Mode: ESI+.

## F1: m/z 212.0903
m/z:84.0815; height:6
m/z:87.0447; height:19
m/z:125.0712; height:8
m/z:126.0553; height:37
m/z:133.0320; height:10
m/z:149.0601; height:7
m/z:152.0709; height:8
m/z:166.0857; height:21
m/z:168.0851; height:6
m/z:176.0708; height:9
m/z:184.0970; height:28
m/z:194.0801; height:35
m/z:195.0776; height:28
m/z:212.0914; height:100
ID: Neutral losses: H2O to 194.0801, CH2O2 to 166.0857. Fragments with one fitting formula: 152.0709 C8H10NO2+, 126.0553 C6H8NO2+, 87.0447 C4H7O2+, 84.0815 C5H10N+. Commonly read as 84.0815 (lysine or pipecolate immonium), though other structures fit. Formula: undetermined. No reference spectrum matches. Eluted at 0.6 min.

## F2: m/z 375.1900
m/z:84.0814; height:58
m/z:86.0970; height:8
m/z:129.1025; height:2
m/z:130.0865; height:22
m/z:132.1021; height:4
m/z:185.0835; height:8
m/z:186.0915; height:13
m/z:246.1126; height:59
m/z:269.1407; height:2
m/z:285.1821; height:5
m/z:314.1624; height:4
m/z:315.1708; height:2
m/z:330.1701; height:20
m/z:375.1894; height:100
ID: Neutral losses: CH3NO to 330.1701. Fragments with one fitting formula: 132.1021 C6H14NO2+, 130.0865 C6H12NO2+, 86.0970 C5H12N+, 84.0814 C5H10N+. Commonly read as 84.0814 (lysine or pipecolate immonium), though other structures fit. Tentative formulas, best first: C20H27N2O5+ (score 0.08, explains 98%). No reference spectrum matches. Eluted at 0.5 min.

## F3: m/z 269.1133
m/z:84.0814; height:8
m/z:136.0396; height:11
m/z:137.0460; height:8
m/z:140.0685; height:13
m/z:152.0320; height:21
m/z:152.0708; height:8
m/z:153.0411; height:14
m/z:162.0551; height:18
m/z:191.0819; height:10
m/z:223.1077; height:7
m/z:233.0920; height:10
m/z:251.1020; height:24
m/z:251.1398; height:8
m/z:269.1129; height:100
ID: Neutral losses: H2O to 251.1020, 2 H2O to 233.0920, CH2O2 to 223.1077. Fragments with one fitting formula: 84.0814 C5H10N+. Commonly read as 84.0814 (lysine or pipecolate immonium), though other structures fit. Formula: undetermined. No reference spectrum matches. Eluted at 0.6 min.

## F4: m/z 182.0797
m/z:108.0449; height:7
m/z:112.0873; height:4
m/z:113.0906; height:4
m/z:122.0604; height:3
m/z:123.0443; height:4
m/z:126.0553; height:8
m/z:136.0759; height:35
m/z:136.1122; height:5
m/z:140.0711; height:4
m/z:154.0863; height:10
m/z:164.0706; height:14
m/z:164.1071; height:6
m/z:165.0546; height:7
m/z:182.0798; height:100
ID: Best ion formula, uncertain: C7H13NNaO3+. This spectrum alone may not be enough to confirm it. Eluted at 1.0 min.

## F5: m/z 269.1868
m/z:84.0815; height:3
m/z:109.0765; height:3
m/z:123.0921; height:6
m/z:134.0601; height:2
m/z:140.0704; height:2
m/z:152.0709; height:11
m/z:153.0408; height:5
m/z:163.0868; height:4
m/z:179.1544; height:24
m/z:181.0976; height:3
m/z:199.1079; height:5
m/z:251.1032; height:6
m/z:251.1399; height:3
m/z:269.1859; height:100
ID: Tentative formulas, best first: C14H25N2O3+ (score 0.79, explains 68%). Top candidate: [M+H]+ of C14H24N2O3. Under C14H25N2O3+: peaks explained: 199.1079 C9H15N2O3+, 181.0976 C9H13N2O2+, 179.1544 C11H19N2+, 152.0709 C8H10NO2+, 140.0704 C7H10NO2+, 134.0601 C8H8NO+, 123.0921 C7H11N2+, 109.0765 C6H9N2+, 84.0815 C5H10N+. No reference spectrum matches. Eluted at 1.1 min.

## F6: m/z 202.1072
m/z:86.0971; height:18; id:C5H12N+
m/z:88.0400; height:65; id:C3H6NO2+
m/z:112.0873; height:65
m/z:124.0760; height:31; id:C7H10NO+ (loss of C2H6O3)
m/z:138.0916; height:24; id:C8H12NO+ (loss of CH2O2 + H2O)
m/z:142.0865; height:30; id:C7H12NO2+ (loss of C2H4O2)
m/z:144.1022; height:23; id:C7H14NO2+ (loss of C2H2O2)
m/z:156.0448; height:29
m/z:156.1021; height:26; id:C8H14NO2+ (loss of CH2O2)
m/z:156.1386; height:35
m/z:174.0551; height:97
m/z:184.0972; height:69; id:C9H14NO3+ (loss of H2O)
m/z:184.1328; height:23
m/z:202.1078; height:100; id:C9H16NO4+ (precursor)
ID: Best ion formula, uncertain: C9H16NO4+. (p = 0.76). Eluted at 1.0 min.

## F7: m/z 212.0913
m/z:87.0447; height:34; id:C4H7O2+
m/z:114.0553; height:3; id:C5H8NO2+ (loss of C5H6O2)
m/z:125.0714; height:4
m/z:126.0553; height:57; id:C6H8NO2+ (loss of C4H6O2)
m/z:133.0321; height:10
m/z:152.0706; height:6; id:C8H10NO2+ (loss of C2H4O2)
m/z:166.0855; height:13
m/z:176.0705; height:3; id:C10H10NO2+ (loss of 2 H2O)
m/z:184.0971; height:49; id:C9H14NO3+ (loss of CO)
m/z:194.0446; height:3
m/z:194.0807; height:13; id:C10H12NO3+ (loss of H2O)
m/z:194.0939; height:3
m/z:195.0773; height:14
m/z:212.0911; height:100; id:C10H14NO4+ (precursor)
ID: C10H14NO4+; most likely C10H13NO4 as [M+H]+. No structure assigned. This scan alone may not settle the call. (p = 0.86). Eluted at 0.7 min.

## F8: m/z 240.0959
m/z:82.0658; height:4
m/z:83.0498; height:5; id:C5H7O+
m/z:84.0814; height:4; id:C5H10N+
m/z:101.0602; height:19; id:C5H9O2+
m/z:111.0445; height:9; id:C6H7O2+
m/z:112.0397; height:7; id:C5H6NO2+
m/z:140.0344; height:100; id:C6H6NO3+
m/z:150.0552; height:4
m/z:152.0798; height:6; id:C5H11N3NaO+ (loss of C3H4O3)
m/z:179.1543; height:5
m/z:194.0811; height:11
m/z:222.0747; height:4
m/z:223.0691; height:29; id:C8H12N2NaO4+ (loss of NH3)
m/z:223.1438; height:5
ID: Likely Acetylcitrulline, CC(=O)NC(CCCNC(N)=O)C(=O)O (C8H15N3O4, [M+Na]+). Another ion of the same compound would help confirm this. (p = 0.77). Eluted at 0.5 min.

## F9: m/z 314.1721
m/z:84.0815; height:10; id:C5H10N+
m/z:110.0718; height:25; id:C5H8N3+
m/z:116.0710; height:76; id:C5H10NO2+
m/z:120.0813; height:10; id:C8H10N+
m/z:133.0321; height:10
m/z:155.0813; height:9; id:C7H11N2O2+
m/z:163.0587; height:12
m/z:171.1130; height:48; id:C8H15N2O2+
m/z:173.0925; height:15; id:C7H13N2O3+
m/z:199.1072; height:51; id:C9H15N2O3+
m/z:213.1236; height:16; id:C10H17N2O3+
m/z:268.1657; height:40; id:C13H22N3O3+ (loss of CH2O2)
m/z:296.1618; height:16; id:C14H22N3O4+ (loss of H2O)
m/z:314.1725; height:100; id:C14H24N3O5+ (precursor)
ID: Tentatively Thr-Pro-Pro, CC(O)C(N)C(=O)N1CCCC1C(=O)N1CCCC1C(=O)O or a related isomer (C14H23N3O5, [M+H]+). (p = 0.51). Eluted at 0.7 min.
Candidates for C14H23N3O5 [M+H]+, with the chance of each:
  0.41 Thr-Pro-Pro, CC(O)C(N)C(=O)N1CCCC1C(=O)N1CCCC1C(=O)O
  0.04 Pro-Thr-Pro, CC(O)C(NC(=O)C1CCCN1)C(=O)N1CCCC1C(=O)O
  0.55 something else

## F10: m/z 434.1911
m/z:84.0815; height:4; id:C5H10N+
m/z:127.0869; height:9; id:C6H11N2O+
m/z:169.0973; height:25; id:C8H13N2O2+
m/z:183.1133; height:3; id:C9H15N2O2+
m/z:201.0695; height:14
m/z:240.1711; height:4; id:C12H22N3O2+
m/z:257.1976; height:4; id:C12H25N4O2+
m/z:272.1430; height:4; id:C12H22N3O2S+
m/z:306.1305; height:5; id:C12H24N3O2S2+
m/z:323.1574; height:10; id:C12H27N4O2S2+
m/z:374.1682; height:3; id:C15H28N5O2S2+ (loss of C2H4O2)
m/z:392.1788; height:4; id:C15H30N5O3S2+ (loss of C2H2O)
m/z:416.1801; height:8; id:C17H30N5O3S2+ (loss of H2O)
m/z:434.1896; height:100; id:C17H32N5O4S2+ (precursor)
ID: C17H32N5O4S2+; most likely C17H31N5O4S2 as [M+H]+. No structure assigned. Likely class: Carboxylic acids and derivatives. (p = 0.85). Eluted at 0.6 min.

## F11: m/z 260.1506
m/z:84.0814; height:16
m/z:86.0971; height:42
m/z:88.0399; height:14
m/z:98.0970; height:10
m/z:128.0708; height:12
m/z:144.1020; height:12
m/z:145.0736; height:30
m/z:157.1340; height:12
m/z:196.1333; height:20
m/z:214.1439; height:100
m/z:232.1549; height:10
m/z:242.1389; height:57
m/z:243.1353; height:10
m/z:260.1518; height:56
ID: Tentative formulas, best first: C12H22NO5+ (score 0.82, explains 88%). Top candidate: [M+H]+ of C12H21NO5. Under C12H22NO5+: main product ions: 242.1389 C12H20NO4+, 232.1549 C11H22NO4+, 214.1439 C11H20NO3+, 196.1333 C11H18NO2+, 144.1020 C7H14NO2+, 128.0708 C6H10NO2+, 98.0970 C6H12N+, 88.0399 C3H6NO2+, 86.0971 C5H12N+, 84.0814 C5H10N+. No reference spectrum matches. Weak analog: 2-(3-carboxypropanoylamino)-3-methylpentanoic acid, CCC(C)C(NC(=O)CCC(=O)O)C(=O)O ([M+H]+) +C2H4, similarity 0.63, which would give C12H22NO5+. Eluted at 0.7 min.

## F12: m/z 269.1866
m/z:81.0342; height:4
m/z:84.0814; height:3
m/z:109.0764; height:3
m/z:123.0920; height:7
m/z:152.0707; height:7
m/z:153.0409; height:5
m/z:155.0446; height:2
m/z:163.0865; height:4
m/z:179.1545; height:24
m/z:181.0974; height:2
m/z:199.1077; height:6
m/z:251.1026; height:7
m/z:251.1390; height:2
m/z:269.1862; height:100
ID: Tentative formulas, best first: C14H25N2O3+ (score 0.79, explains 67%). Top candidate: [M+H]+ of C14H24N2O3. Under C14H25N2O3+: main product ions: 199.1077 C9H15N2O3+, 181.0974 C9H13N2O2+, 179.1545 C11H19N2+, 155.0446 C6H7N2O3+, 152.0707 C8H10NO2+, 123.0920 C7H11N2+, 109.0764 C6H9N2+, 84.0814 C5H10N+, 81.0342 C5H5O+. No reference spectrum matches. Eluted at 1.0 min.

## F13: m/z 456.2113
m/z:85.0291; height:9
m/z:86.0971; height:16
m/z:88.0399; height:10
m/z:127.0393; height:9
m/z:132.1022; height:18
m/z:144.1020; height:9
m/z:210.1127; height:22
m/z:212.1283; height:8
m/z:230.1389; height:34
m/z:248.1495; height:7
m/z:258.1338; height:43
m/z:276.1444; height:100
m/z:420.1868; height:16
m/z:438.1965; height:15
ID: Fragments with one fitting formula: 132.1022 C6H14NO2+, 127.0393 C6H7O3+, 88.0399 C3H6NO2+, 86.0971 C5H12N+, 85.0291 C4H5O2+. Commonly read as 86.0971 (leucine or isoleucine immonium), though other structures fit. Formula: undetermined. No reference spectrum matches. Eluted at 0.6 min.

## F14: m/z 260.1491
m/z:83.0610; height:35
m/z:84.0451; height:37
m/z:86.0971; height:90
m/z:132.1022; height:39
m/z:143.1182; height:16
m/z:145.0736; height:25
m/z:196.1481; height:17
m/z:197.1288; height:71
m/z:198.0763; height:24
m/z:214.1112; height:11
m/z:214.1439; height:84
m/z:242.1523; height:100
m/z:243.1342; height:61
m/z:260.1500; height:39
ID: Best ion formula, uncertain: C12H22NO5+. Eluted at 0.9 min.

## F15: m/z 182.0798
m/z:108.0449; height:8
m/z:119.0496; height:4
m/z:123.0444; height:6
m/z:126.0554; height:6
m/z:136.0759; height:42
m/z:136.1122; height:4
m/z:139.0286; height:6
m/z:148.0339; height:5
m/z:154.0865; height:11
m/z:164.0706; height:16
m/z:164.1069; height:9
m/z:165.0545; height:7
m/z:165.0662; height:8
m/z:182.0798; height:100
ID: Best ion formula, uncertain: C7H13NNaO3+. This spectrum alone may not be enough to confirm it. Eluted at 0.9 min.

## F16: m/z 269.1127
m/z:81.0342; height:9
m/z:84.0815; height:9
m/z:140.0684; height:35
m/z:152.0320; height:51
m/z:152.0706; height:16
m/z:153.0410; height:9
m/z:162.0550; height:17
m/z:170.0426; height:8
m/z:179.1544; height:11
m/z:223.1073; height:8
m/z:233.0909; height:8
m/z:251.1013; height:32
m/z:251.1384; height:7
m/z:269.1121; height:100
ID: Neutral losses: 2 H2O to 233.0909, CH2O2 to 223.1073. Fragments with one fitting formula: 84.0815 C5H10N+, 81.0342 C5H5O+. Commonly read as 84.0815 (lysine or pipecolate immonium), though other structures fit. Formula: undetermined. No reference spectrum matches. Eluted at 0.7 min.

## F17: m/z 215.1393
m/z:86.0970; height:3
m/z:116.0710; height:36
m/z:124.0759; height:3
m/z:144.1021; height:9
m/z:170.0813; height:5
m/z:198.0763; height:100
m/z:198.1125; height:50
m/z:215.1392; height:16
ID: C10H19N2O3+; most likely C10H18N2O3 as [M+H]+. No structure assigned. Eluted at 0.6 min.

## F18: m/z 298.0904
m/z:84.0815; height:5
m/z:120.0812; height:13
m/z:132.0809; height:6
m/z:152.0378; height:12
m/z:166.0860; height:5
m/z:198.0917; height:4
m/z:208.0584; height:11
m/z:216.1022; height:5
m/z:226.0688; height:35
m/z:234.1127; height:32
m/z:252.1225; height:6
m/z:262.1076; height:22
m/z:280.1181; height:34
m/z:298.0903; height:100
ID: Best ion formula, uncertain: C11H17NNaO7+. This scan alone may not settle the call. Eluted at 0.9 min.

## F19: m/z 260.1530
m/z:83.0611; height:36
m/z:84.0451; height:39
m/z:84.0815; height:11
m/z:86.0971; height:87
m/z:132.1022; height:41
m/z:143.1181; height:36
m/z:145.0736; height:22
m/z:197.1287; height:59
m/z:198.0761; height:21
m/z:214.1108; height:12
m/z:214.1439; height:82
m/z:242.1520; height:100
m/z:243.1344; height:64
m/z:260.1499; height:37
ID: Neutral losses: C2H6O to 214.1108. Fragments with one fitting formula: 143.1181 C7H15N2O+, 86.0971 C5H12N+, 84.0815 C5H10N+, 84.0451 C4H6NO+, 83.0611 C4H7N2+. Commonly read as 86.0971 (leucine or isoleucine immonium), 84.0451 (glutamate or glutamine fragment), though other structures fit. Formula: undetermined. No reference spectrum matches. Eluted at 1.0 min.

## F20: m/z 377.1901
m/z:84.0815; height:6; id:C5H10N+
m/z:86.0971; height:15; id:C5H12N+
m/z:97.0290; height:8; id:C5H5O2+
m/z:110.0605; height:10; id:C6H8NO+
m/z:132.1021; height:12; id:C6H14NO2+
m/z:136.0393; height:8; id:C7H6NO2+
m/z:152.0709; height:6; id:C8H10NO2+
m/z:215.1395; height:10; id:C10H19N2O3+
m/z:295.1657; height:9; id:C15H23N2O4+ (loss of CH6O4)
m/z:299.1598; height:6; id:C14H23N2O5+ (loss of C2H6O3)
m/z:311.1604; height:100; id:C15H23N2O5+ (loss of CH6O3)
m/z:341.1710; height:20; id:C16H25N2O6+ (loss of 2 H2O)
m/z:359.1824; height:7; id:C16H27N2O7+ (loss of H2O)
m/z:377.1859; height:6
ID: Best ion formula, uncertain: C16H29N2O8+. (p = 0.72). Eluted at 1.1 min.

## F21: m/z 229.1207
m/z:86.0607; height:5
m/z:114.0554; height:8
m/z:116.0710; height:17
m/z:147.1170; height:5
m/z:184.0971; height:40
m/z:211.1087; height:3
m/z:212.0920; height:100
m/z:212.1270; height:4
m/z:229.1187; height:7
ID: Fragments with one fitting formula: 147.1170 C11H15+, 116.0710 C5H10NO2+, 114.0554 C5H8NO2+. Formula: undetermined. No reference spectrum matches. Eluted at 0.9 min.

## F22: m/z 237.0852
m/z:94.0657; height:9; id:C6H8N+
m/z:118.0656; height:4; id:C8H8N+
m/z:120.0812; height:3; id:C8H10N+
m/z:136.0759; height:19; id:C8H10NO+
m/z:138.0528; height:2; id:C5H9NNaO2+ (loss of C4H5NO2)
m/z:140.0320; height:22; id:C4H7NNaO3+ (loss of C5H7NO)
m/z:146.0602; height:16; id:C9H8NO+ (loss of H6NNaO3)
m/z:150.0552; height:7; id:C8H8NO2+ (loss of CH6NNaO2)
m/z:164.0708; height:4; id:C9H10NO2+ (loss of H4NNaO2)
m/z:174.0552; height:16
m/z:192.0656; height:18
m/z:202.0501; height:7
m/z:220.0595; height:10; id:C9H11NNaO4+ (loss of NH3)
m/z:237.0845; height:100; id:C9H14N2NaO4+ (precursor)
ID: Best ion formula, uncertain: C9H14N2NaO4+. (p = 0.59). Eluted at 1.0 min.
Candidates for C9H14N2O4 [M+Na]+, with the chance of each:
  0.12 NC(=O)CCC(=O)N1CCCC1C(=O)O (in silico)
  0.88 something else

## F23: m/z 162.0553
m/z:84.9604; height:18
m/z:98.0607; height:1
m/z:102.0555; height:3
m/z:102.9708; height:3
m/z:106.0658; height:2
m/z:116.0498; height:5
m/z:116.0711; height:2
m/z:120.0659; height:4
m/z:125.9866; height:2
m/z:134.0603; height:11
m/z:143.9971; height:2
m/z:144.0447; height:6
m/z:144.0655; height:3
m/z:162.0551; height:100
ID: C9H8NO2+; most likely C9H7NO2 as [M+H]+. No structure assigned. Eluted at 1.0 min.

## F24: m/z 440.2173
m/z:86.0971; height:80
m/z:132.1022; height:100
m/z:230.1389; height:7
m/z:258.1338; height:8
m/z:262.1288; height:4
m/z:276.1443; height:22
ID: Fragments with one fitting formula: 132.1022 C6H14NO2+, 86.0971 C5H12N+. Commonly read as 86.0971 (leucine or isoleucine immonium), though other structures fit. Tentative formulas, best first: C20H36NNaO6P+ (score 0.12, explains 97%). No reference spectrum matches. Eluted at 0.5 min.

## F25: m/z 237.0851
m/z:94.0657; height:1; id:C6H8N+
m/z:136.0759; height:3; id:C8H10NO+
m/z:137.0459; height:2
m/z:138.0527; height:2; id:C5H9NNaO2+ (loss of C4H5NO2)
m/z:140.0320; height:22; id:C4H7NNaO3+ (loss of C5H7NO)
m/z:146.0603; height:4; id:C9H8NO+ (loss of H6NNaO3)
m/z:150.0550; height:1; id:C8H8NO2+ (loss of CH6NNaO2)
m/z:174.0552; height:3
m/z:192.0650; height:4
m/z:219.0773; height:2
m/z:219.1136; height:2
m/z:219.1499; height:1
m/z:220.0586; height:5; id:C9H11NNaO4+ (loss of NH3)
m/z:237.0848; height:100; id:C9H14N2NaO4+ (precursor)
ID: Best ion formula, uncertain: C9H14N2NaO4+. (p = 0.59). Eluted at 0.7 min.
Candidates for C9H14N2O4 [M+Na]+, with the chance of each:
  0.12 NC(=O)CCC(=O)N1CCCC1C(=O)O (in silico)
  0.88 something else

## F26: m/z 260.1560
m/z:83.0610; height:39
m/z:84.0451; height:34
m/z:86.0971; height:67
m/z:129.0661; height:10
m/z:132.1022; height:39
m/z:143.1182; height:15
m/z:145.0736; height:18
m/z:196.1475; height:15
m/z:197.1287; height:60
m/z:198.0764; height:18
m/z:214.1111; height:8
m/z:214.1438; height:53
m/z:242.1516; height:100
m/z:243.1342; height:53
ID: Fragments with one fitting formula: 143.1182 C7H15N2O+, 83.0610 C4H7N2+. Formula: undetermined. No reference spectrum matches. Eluted at 1.0 min.

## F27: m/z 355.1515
m/z:86.0971; height:94; id:C5H12N+
m/z:132.1021; height:100; id:C6H14NO2+
m/z:162.0551; height:13; id:C9H8NO2+
m/z:182.0484; height:10
m/z:224.0585; height:6
m/z:355.1514; height:5; id:C16H23N2O7+ (precursor)
ID: Best ion formula, uncertain: C16H23N2O7+. (p = 0.52). Eluted at 0.4 min.

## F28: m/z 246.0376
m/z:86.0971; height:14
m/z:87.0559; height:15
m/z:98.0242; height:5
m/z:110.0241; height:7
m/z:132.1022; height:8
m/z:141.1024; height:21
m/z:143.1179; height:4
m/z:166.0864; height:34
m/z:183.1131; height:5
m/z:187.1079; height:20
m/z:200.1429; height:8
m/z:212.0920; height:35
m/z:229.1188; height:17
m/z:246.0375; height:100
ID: Composition C10H9NNaO5+; not identified further. Another ion of the same compound would help confirm this. Much of the strong signal is not assigned to this ion. Eluted at 0.9 min.

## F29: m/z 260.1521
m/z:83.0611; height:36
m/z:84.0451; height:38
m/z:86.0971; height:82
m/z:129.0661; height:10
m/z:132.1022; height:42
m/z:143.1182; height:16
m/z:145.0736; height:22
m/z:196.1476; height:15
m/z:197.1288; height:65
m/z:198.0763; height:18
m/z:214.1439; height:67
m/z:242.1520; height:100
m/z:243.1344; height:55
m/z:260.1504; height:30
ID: C12H22NO5+; most likely C12H21NO5 as [M+H]+. No structure assigned. Eluted at 0.9 min.

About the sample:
Source: Mus musculus
Instrument: Q Exactive
Preparation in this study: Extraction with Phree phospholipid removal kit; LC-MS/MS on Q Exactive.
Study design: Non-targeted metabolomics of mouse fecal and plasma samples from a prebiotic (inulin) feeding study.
Run details: extract: Phree phospholipid removal kit; material: feces; treatment: inulin prebiotic
Title: Plasma and Fecal Samples
Tags: metabolomics, plasma
Repository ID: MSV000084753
